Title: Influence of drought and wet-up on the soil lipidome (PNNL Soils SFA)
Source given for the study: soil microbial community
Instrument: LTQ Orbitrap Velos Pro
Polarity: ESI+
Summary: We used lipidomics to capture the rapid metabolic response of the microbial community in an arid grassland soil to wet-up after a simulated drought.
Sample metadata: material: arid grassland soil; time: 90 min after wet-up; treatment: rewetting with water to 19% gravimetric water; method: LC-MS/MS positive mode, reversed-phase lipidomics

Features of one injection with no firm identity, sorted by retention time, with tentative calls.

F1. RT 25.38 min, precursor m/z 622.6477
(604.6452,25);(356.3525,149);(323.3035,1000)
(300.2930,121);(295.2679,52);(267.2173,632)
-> Tentative composition C41H84NO2+. This scan alone may not settle the call. Much of the strong signal is not assigned to this ion.

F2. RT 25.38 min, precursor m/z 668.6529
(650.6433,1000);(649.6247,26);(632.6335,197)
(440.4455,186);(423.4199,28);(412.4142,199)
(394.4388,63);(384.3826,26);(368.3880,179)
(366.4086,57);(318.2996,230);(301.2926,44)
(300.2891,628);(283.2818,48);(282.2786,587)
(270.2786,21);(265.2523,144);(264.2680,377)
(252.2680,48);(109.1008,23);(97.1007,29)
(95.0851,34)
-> Likely the lipid Cer 42:0;O3 (C42H85NO4, [M+H]+).
Annotated peaks: m/z 252.2680 C17H34N+; m/z 264.2680 C18H34N+; m/z 265.2523 C18H33O+; m/z 282.2786 C18H36NO+; m/z 300.2891 C18H38NO2+; m/z 318.2996 C18H40NO3+; m/z 366.4086 C25H52N+; m/z 368.3880 C24H50NO+; m/z 394.4388 C27H56N+; m/z 412.4142 C26H54NO2+; m/z 440.4455 C28H58NO2+; m/z 632.6335 C42H82NO2+; m/z 650.6433 C42H84NO3+

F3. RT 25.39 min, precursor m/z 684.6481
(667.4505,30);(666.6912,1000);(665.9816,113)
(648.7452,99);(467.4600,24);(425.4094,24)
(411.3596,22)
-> Composition C42H86NO5+; not identified further. This scan alone may not settle the call. Much of the strong signal is not assigned to this ion.
